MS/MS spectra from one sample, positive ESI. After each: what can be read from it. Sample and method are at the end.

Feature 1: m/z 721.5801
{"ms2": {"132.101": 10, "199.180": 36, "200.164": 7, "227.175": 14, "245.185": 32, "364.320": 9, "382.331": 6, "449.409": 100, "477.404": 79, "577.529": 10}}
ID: Formula candidates: C41H77N4O6+, score 0.08. By mass alone: 132.101 C6H14NO2+. Retention 16.5 min.

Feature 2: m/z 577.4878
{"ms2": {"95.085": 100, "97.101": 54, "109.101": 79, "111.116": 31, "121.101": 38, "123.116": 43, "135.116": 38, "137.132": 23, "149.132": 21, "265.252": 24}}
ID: Formula candidates: C30H65N4O6+, score 0.12. By mass alone: 149.132 C11H17+, 137.132 C10H17+, 135.116 C10H15+, 123.116 C9H15+, 121.101 C9H13+, 111.116 C8H15+, 109.101 C8H13+, 97.101 C7H13+, 95.085 C7H11+. Retention 17.5 min.

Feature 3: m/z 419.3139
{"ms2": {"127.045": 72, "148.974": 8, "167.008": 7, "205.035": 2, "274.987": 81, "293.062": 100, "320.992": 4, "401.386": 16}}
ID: Composition C26H43O4+; not identified further. This scan alone may not settle the call. Much of the strong signal is not assigned to this ion. Retention 13.5 min.

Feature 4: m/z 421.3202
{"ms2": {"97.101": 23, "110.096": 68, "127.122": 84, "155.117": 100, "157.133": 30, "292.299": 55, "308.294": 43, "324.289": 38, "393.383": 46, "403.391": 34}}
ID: Formula candidates: C28H41N2O+, score 0.17. By mass alone: 155.117 C8H15N2O+, 127.122 C7H15N2+, 110.096 C7H12N+, 97.101 C7H13+. Retention 14.1 min.

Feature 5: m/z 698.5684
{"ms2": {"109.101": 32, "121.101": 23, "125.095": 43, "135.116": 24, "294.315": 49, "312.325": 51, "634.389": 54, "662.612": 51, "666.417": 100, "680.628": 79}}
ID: By mass alone: 135.116 C10H15+, 121.101 C9H13+, 109.101 C8H13+. Retention 14.1 min.

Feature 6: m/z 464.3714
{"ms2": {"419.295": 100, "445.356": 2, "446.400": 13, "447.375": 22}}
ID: Composition C28H50NO4+; not identified further. This scan alone may not settle the call. Much of the strong signal is not assigned to this ion. Retention 14.2 min.

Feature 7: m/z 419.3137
{"ms2": {"149.023": [100, "C8H5O3+"]}}
ID: [M+H]+ of C26H42O4; a weak lead is Octyl decyl phthalate, CCCCCCCCCCOC(=O)c1ccccc1C(=O)OCCCCCCCC or something close to it. Class: Benzene and substituted derivatives. Retention 15.4 min.
Possible structures for C26H42O4 [M+H]+ (probability): Diisononyl phthalate, CC(C)CCCCCCOC(=O)c1ccccc1C(=O)OCCCCCCC(C)C, p=0.30; Octyl decyl phthalate, CCCCCCCCCCOC(=O)c1ccccc1C(=O)OCCCCCCCC, p=0.04; Dinonyl phthalate, CCCCCCCCCOC(=O)c1ccccc1C(=O)OCCCCCCCCC, p=0.03; other, p=0.63

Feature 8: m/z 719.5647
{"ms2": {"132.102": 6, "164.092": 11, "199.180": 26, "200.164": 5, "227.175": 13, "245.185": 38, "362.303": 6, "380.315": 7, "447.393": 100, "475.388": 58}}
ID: By mass alone: 164.092 C7H10N5+, 132.102 C6H14NO2+. Retention 14.7 min.

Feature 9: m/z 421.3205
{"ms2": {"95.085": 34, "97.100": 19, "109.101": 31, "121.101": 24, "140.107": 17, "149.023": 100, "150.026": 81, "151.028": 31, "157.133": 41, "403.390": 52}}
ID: By mass alone: 140.107 C8H14NO+, 121.101 C9H13+, 109.101 C8H13+, 97.100 C7H13+, 95.085 C7H11+. Retention 14.6 min.

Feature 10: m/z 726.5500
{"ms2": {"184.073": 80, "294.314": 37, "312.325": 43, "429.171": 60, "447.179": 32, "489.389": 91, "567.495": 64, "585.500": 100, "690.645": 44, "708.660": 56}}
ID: Unknown. Retention 17.7 min.

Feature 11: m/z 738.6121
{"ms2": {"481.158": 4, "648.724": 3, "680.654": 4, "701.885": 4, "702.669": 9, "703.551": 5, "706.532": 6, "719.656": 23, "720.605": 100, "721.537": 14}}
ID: Formula candidates: C44H85NO5P+, score 0.22; C51H80NO2+, score 0.08. Retention 16.0 min.

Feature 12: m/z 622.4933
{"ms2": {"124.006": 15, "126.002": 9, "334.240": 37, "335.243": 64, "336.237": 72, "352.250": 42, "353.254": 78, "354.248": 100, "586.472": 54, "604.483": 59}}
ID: Neutral losses: H2O to 604.483, 2 H2O to 586.472. Retention 13.4 min.

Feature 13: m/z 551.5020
{"ms2": {"95.085": [34, "C7H11+"], "97.101": [17, "C7H13+"], "109.101": [30, "C8H13+"], "111.116": [12, "C8H15+"], "123.116": [19, "C9H15+"], "137.132": [10, "C10H17+"], "151.148": [6, "C11H19+"], "277.142": 6, "341.173": 6, "551.503": [100, "C35H67O4+ (precursor)"]}}
ID: Ion formula probably C35H67O4+. Class: Glycerolipids. This scan alone may not settle the call. Retention 16.7 min.

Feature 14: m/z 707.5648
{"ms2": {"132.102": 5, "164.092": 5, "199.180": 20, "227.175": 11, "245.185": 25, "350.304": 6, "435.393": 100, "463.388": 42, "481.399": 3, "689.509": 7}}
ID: Formula candidates: C40H75N4O6+, score 0.09. By mass alone: 132.102 C6H14NO2+. Retention 15.2 min.

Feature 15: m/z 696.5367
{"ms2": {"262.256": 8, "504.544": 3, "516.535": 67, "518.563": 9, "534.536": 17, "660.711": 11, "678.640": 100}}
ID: Ion formula probably C40H74NO8+. Much of the strong signal is not assigned to this ion. Retention 18.0 min.

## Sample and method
Source given for the study: soil microbial community
Acquired on: LTQ Orbitrap Velos Pro
Method: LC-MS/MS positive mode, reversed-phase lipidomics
Material: arid grassland soil
Time: 90 min after wet-up
Treatment: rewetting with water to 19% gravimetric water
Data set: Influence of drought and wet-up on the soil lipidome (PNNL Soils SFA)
Tags: soil lipidomics, drought, wet-up
